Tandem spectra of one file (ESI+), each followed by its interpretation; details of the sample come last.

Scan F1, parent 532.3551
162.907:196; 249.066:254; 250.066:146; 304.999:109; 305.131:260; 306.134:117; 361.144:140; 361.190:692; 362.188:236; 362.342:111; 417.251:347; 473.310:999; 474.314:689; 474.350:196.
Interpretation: Candidate ion formulas, none certain: C31H51NO4P+, score 0.55. The first would be C31H50NO4P as [M+H]+. Under C31H51NO4P+: assigned ions: 474.314 C28H45NO3P+, 417.251 C25H38O3P+, 362.342 C24H44NO+, 362.188 C20H29NO3P+, 361.190 C21H30O3P+, 305.131 C17H22O3P+, 249.066 C13H14O3P+. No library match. RT 8.5 min.

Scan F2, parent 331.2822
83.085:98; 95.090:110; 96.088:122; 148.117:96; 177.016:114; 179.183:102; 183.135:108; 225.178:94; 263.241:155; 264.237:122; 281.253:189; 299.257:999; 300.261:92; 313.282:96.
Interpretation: Ion formula probably C19H39O4+. Some main peaks are unassigned, so the spectrum may be mixed. RT 6.5 min.

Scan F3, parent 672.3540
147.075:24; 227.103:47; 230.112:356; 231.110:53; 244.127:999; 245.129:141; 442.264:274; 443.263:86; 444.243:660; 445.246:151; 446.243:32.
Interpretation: C29H50N7O11+; most likely C29H49N7O11 as [M+H]+. No structure assigned. Confidence 0.73. RT 1.5 min.

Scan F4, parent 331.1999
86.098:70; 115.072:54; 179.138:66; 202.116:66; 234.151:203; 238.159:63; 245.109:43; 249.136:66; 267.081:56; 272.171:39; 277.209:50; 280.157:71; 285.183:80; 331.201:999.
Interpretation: Small ions: 86.098 C5H12N+. Commonly read as 86.098 (leucine or isoleucine immonium), though other structures fit. Candidate ion formulas, none certain: C19H27N2O3+, score 0.25. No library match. RT 4.0 min.

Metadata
Source: Staphylococcus epidermidis
Instrument: maXis
Medium: Tryptic Soy Broth
Material: bacterial culture supernatant extract
Extract: methanol
Setting: healthy human skin isolate
Project: Staphylococcus healthy skin isolates
